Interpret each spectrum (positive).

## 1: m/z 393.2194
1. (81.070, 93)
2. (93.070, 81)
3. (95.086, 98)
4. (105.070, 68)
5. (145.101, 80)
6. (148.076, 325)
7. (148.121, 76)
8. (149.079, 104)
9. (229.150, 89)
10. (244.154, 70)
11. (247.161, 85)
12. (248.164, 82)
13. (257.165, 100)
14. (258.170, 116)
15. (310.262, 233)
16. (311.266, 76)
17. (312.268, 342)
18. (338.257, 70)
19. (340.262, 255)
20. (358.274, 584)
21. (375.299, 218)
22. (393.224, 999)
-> Neutral losses: C6H10O4 to 247.161. Fragments with one fitting formula: 145.101 C11H13+, 105.070 C8H9+, 95.086 C7H11+, 93.070 C7H9+, 81.070 C6H9+. Elutes at 256 s.

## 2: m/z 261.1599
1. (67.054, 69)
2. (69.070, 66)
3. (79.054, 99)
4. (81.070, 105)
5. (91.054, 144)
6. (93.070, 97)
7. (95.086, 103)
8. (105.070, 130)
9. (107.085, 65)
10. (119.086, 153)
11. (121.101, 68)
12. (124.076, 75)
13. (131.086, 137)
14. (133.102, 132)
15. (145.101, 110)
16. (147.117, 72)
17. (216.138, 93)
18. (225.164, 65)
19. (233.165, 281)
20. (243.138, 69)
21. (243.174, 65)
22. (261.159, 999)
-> Ion formula probably C15H21N2O2+. Elutes at 280 s.
Peak formulas, by exact mass: 67.054: C5H7+ | 69.070: C5H9+ | 79.054: C6H7+ | 81.070: C6H9+ | 91.054: C7H7+ | 93.070: C7H9+ | 95.086: C7H11+ | 105.070: C8H9+ | 107.085: C8H11+ | 119.086: C9H11+ | 121.101: C9H13+ | 124.076: C7H10NO+ | 131.086: C10H11+ | 133.102: C10H13+ | 145.101: C11H13+ | 147.117: C11H15+ | 216.138: C14H18NO+ (CH3NO lost) | 233.165: C14H21N2O+ (CO lost) | 261.159: precursor

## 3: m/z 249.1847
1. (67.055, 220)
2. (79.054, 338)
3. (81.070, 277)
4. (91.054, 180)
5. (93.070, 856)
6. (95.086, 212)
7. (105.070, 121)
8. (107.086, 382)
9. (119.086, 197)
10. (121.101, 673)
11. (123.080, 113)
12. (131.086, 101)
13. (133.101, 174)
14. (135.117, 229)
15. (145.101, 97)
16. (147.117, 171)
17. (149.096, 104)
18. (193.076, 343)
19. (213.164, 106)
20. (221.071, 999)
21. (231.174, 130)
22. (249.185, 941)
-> Composition C16H25O2+; not identified further. Elutes at 279 s.
Peak formulas, by exact mass: 67.055: C5H7+ | 79.054: C6H7+ | 81.070: C6H9+ | 91.054: C7H7+ | 93.070: C7H9+ | 95.086: C7H11+ | 105.070: C8H9+ | 107.086: C8H11+ | 119.086: C9H11+ | 121.101: C9H13+ | 123.080: C8H11O+ | 131.086: C10H11+ | 133.101: C10H13+ | 135.117: C10H15+ | 145.101: C11H13+ | 147.117: C11H15+ | 149.096: C10H13O+ | 213.164: C16H21+ (2 H2O lost) | 231.174: C16H23O+ (H2O lost) | 249.185: precursor

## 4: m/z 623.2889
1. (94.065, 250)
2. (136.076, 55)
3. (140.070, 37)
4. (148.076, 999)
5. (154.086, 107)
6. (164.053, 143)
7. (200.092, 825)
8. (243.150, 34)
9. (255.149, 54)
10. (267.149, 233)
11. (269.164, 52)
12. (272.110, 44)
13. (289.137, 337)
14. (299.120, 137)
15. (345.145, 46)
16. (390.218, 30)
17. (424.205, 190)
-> Fragments with one fitting formula: 154.086 C8H12NO2+, 136.076 C8H10NO+, 94.065 C6H8N+. Elutes at 262 s.

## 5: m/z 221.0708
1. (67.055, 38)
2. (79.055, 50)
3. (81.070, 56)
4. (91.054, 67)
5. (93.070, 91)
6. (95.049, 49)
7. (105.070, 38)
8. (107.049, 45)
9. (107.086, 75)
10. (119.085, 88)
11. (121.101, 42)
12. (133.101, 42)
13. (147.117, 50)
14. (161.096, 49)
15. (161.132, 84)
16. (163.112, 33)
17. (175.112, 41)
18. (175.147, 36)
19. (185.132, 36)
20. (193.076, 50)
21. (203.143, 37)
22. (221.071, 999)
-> Neutral losses: CO to 193.076. Fragments with one fitting formula: 133.101 C10H13+, 121.101 C9H13+, 119.085 C9H11+, 107.086 C8H11+, 107.049 C7H7O+, 105.070 C8H9+, 95.049 C6H7O+, 93.070 C7H9+, 91.054 C7H7+, 81.070 C6H9+, 79.055 C6H7+, 67.055 C5H7+. Elutes at 265 s.

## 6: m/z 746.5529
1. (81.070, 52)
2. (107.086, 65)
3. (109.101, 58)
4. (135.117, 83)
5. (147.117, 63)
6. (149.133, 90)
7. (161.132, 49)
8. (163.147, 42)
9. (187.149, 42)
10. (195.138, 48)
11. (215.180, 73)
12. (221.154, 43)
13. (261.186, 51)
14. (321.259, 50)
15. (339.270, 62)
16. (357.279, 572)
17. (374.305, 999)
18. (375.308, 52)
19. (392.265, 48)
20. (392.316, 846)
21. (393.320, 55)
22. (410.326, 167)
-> Fragments with one fitting formula: 149.133 C11H17+, 147.117 C11H15+, 135.117 C10H15+, 109.101 C8H13+, 107.086 C8H11+, 81.070 C6H9+. Elutes at 277 s.

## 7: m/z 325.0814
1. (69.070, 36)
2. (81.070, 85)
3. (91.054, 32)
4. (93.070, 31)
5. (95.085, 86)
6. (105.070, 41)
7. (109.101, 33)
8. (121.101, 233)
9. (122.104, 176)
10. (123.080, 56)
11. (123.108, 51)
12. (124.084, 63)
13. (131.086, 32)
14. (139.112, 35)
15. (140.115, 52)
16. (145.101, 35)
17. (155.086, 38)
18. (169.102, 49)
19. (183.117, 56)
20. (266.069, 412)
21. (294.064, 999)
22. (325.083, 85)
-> Fragments with one fitting formula: 123.080 C8H11O+, 121.101 C9H13+, 95.085 C7H11+, 81.070 C6H9+. Formula candidates: C13H19NaO6P+ 0.10; C17H13N2O5+ 0.09. Elutes at 271 s.

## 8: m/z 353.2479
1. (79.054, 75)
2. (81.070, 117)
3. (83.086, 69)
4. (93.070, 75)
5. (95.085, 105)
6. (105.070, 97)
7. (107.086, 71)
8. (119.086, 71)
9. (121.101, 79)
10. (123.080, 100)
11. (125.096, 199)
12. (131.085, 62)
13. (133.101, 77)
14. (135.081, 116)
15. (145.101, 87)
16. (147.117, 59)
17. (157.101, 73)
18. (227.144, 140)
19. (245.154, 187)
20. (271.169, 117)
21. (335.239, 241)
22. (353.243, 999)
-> Fragments with one fitting formula: 157.101 C12H13+, 147.117 C11H15+, 145.101 C11H13+, 135.081 C9H11O+, 133.101 C10H13+, 131.085 C10H11+, 125.096 C8H13O+, 123.080 C8H11O+, 121.101 C9H13+, 119.086 C9H11+, 107.086 C8H11+, 105.070 C8H9+, 95.085 C7H11+, 93.070 C7H9+, 83.086 C6H11+, 81.070 C6H9+, 79.054 C6H7+. Elutes at 291 s.

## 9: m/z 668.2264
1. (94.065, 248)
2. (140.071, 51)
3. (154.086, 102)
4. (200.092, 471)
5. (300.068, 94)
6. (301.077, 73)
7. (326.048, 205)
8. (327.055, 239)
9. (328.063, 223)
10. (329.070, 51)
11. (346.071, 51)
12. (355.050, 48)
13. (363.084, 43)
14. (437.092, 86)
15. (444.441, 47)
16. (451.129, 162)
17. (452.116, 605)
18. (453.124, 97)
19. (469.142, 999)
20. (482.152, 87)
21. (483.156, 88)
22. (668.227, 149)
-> Fragments with one fitting formula: 154.086 C8H12NO2+, 140.071 C7H10NO2+, 94.065 C6H8N+. Elutes at 262 s.

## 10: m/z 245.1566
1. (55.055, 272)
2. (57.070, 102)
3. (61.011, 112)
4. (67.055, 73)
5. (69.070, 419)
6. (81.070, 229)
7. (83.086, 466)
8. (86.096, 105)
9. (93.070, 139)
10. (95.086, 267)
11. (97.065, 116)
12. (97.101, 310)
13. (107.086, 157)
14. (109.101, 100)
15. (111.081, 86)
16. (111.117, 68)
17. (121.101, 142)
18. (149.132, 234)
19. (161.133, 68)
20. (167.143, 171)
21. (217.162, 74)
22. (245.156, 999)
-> Neutral losses: CO to 217.162. Fragments with one fitting formula: 167.143 C11H19O+, 111.117 C8H15+, 111.081 C7H11O+, 109.101 C8H13+, 97.101 C7H13+, 97.065 C6H9O+, 95.086 C7H11+, 86.096 C5H12N+, 83.086 C6H11+, 81.070 C6H9+, 69.070 C5H9+, 67.055 C5H7+, 57.070 C4H9+, 55.055 C4H7+. Elutes at 263 s.

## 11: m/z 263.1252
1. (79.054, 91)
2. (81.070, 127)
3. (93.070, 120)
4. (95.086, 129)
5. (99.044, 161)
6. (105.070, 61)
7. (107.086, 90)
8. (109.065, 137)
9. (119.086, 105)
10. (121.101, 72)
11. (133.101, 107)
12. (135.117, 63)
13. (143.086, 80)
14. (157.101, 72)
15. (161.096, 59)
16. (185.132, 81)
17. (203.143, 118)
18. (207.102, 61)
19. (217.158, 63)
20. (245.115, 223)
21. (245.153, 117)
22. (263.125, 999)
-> Ion formula probably C13H20NaO4+. Elutes at 269 s.
Peak formulas, by exact mass: 79.054: C6H7+ | 81.070: C6H9+ | 93.070: C7H9+ | 95.086: C7H11+ | 99.044: C5H7O2+ | 105.070: C8H9+ | 107.086: C8H11+ | 109.065: C7H9O+ | 119.086: C9H11+ | 121.101: C9H13+ | 133.101: C10H13+ | 135.117: C10H15+ | 143.086: C11H11+ | 157.101: C12H13+ | 161.096: C11H13O+ | 207.102: C12H15O3+ (CH5NaO lost) | 245.115: C13H18NaO3+ (H2O lost) | 263.125: precursor

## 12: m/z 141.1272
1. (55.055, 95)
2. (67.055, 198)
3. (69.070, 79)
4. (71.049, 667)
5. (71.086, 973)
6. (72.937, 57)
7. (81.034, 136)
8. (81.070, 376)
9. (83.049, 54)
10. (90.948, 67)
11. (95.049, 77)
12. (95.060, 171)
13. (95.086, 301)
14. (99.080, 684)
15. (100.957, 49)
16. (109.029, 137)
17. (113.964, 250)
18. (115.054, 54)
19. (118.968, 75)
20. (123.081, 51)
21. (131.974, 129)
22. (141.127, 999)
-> C9H17O+; most likely C9H16O as [M+H]+. No structure assigned. Elutes at 259 s.
Peak formulas, by exact mass: 55.055: C4H7+ (C5H10O lost) | 67.055: C5H7+ (C4H10O lost) | 69.070: C5H9+ (C4H8O lost) | 71.049: C4H7O+ (C5H10 lost) | 71.086: C5H11+ (C4H6O lost) | 81.070: C6H9+ (C3H8O lost) | 83.049: C5H7O+ (C4H10 lost) | 95.086: C7H11+ (C2H6O lost) | 99.080: C6H11O+ (C3H6 lost) | 141.127: precursor

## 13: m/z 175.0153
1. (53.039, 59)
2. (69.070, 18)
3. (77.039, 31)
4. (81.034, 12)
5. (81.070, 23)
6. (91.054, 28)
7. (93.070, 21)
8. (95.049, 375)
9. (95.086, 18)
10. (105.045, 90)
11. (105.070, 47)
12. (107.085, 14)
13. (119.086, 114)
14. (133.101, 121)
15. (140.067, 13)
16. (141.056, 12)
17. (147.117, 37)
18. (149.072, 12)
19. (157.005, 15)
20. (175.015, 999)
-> Tentatively Phenylphosphoric acid, O=P(O)(O)Oc1ccccc1 or a related isomer (C6H7O4P, [M+H]+). Class: Organic phosphoric acids and derivatives. Elutes at 285 s.
Chance of each structure for C6H7O4P [M+H]+: Phenylphosphoric acid, O=P(O)(O)Oc1ccccc1 (0.26) | O=[PH](O)OOc1ccccc1 (in silico) (0.03) | not listed (0.71)
Peak formulas, by exact mass: 53.039: C4H5+ | 77.039: C6H5+ (H3PO4 lost) | 95.049: C6H7O+ (HPO3 lost) | 175.015: precursor

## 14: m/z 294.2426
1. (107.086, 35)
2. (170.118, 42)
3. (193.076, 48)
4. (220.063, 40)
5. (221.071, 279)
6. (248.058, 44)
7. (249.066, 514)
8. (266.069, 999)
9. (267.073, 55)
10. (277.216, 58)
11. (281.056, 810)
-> Composition C18H32NO2+; not identified further. A better scan would help confirm this. Much of the strong signal is not assigned to this ion. Elutes at 293 s.

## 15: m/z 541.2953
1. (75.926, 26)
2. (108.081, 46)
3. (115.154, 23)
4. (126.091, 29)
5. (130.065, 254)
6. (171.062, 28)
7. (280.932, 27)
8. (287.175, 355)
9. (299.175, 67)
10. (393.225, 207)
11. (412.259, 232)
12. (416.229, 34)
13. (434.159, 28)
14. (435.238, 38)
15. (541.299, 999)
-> Fragments with one fitting formula: 130.065 C9H8N+, 126.091 C7H12NO+, 108.081 C7H10N+. Formula candidates: C27H45N2O7S+ 0.15. Elutes at 292 s.

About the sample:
Source given for the study: environmental samples
Mass spectrometer: Q Exactive
Sample: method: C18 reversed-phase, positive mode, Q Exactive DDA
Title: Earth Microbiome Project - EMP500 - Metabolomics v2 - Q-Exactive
